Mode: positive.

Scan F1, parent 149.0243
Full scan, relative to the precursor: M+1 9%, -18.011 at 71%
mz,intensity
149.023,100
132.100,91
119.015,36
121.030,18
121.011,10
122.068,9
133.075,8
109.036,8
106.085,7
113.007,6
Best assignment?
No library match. No confident formula. Neutral losses: CO to 121.030, CH2O to 119.015. Observed at 0.9 min. Energy setting: 9.

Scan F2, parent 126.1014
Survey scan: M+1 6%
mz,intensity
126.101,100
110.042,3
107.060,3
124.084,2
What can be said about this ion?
Best ion formula, uncertain: C6H12N3+. Observed at 0.9 min. Energy setting: 8.

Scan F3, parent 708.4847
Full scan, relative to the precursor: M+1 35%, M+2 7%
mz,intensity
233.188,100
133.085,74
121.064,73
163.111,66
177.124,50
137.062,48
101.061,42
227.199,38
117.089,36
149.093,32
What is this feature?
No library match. No confident formula. Low-mass fragments fit 133.085 C6H13O3+, 117.089 C6H13O2+. Often a marker: 133.085 (polyethylene glycol unit); isomers are possible. Observed at 1.1 min. Energy setting: 54.

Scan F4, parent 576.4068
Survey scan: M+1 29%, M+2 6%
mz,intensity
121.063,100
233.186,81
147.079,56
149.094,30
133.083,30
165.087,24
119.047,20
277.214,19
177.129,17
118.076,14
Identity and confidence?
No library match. No confident formula. Low-mass fragments fit 121.063 C8H9O+. Observed at 1.1 min. Energy setting: 44.

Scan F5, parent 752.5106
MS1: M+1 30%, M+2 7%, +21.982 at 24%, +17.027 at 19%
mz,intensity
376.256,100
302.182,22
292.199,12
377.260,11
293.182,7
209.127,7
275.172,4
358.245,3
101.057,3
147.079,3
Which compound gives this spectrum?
Best ion formula, uncertain: C42H67N6O6+. The selected precursor is its M+1 isotope peak. Estimated probability 0.66. Observed at 1.1 min. Energy setting: 58.

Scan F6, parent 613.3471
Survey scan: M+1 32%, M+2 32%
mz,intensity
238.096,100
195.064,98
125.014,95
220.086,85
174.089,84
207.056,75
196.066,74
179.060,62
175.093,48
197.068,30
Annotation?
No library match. No confident formula. Low-mass fragments fit 174.089 C11H12NO+. Observed at 1.1 min. Energy setting: 46.6.

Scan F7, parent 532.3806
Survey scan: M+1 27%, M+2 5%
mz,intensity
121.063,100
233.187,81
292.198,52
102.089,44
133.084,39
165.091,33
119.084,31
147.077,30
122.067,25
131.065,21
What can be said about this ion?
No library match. No confident formula. Low-mass fragments fit 121.063 C8H9O+, 119.084 C9H11+. Observed at 1.1 min. Energy setting: 40.

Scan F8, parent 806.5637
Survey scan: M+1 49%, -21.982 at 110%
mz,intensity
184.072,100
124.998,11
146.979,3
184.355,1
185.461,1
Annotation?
Likely formula C46H80NO8P ([M+H]+, ion C46H81NO8P+). Estimated probability 0.94. Observed at 1.2 min. Energy setting: 62.

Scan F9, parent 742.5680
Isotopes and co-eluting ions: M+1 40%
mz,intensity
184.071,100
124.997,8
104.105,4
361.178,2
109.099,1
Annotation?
Best ion formula, uncertain: C40H82NNaO7P+. This ion alone may not settle the call. Estimated probability 0.79. Observed at 1.2 min. Energy setting: 57.

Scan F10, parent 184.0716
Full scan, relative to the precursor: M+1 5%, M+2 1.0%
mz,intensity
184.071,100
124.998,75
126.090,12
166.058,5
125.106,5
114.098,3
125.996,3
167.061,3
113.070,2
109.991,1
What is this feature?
Ion formula C5H15NO4P+; adduct and structure open. This scan alone may not settle the call. Estimated probability 0.91. Observed at 1.4 min. Energy setting: 12.

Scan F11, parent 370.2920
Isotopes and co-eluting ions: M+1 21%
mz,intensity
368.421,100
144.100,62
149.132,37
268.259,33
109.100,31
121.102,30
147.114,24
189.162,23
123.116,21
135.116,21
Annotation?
Best ion formula, uncertain: C21H40NO4+. Observed at 1.8 min. Energy setting: 27.

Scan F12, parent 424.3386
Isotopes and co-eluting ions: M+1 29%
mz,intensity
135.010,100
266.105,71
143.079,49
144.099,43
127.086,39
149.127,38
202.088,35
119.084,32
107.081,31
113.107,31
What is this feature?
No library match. No confident formula. Low-mass fragments fit 149.127 C6H17N2O2+, 119.084 C9H11+, 107.081 C3H11N2O2+. Observed at 1.8 min. Energy setting: 31.

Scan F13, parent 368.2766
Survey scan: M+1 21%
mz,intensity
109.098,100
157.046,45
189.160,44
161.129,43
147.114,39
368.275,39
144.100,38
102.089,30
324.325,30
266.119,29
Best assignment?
Best ion formula, uncertain: C21H38NO4+. This spectrum alone may not be enough to confirm it. Some main peaks are unassigned, so the spectrum may be mixed. Observed at 2.0 min. Energy setting: 27.

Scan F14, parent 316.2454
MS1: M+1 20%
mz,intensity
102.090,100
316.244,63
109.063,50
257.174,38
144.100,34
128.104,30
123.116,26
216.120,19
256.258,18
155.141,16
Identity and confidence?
Best ion formula, uncertain: C17H34NO4+. This scan alone may not settle the call. Estimated probability 0.90. Observed at 2.6 min. Energy setting: 23.

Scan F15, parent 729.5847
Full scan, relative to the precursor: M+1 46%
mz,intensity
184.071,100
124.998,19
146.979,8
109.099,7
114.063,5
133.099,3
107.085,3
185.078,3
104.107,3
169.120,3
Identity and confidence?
Fragments: 184.071 C5H15NO4P+, 124.998 C4HN2O3+. Likely formula C41H81N2O6P ([M+H]+, ion C41H82N2O6P+). Estimated probability 0.96. Observed at 2.6 min. Energy setting: 55.9.

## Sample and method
Species: Homo sapiens
Acquired on: Agilent 6550 QTOF
Method: HILIC positive mode
Material: follicular fluid
Sample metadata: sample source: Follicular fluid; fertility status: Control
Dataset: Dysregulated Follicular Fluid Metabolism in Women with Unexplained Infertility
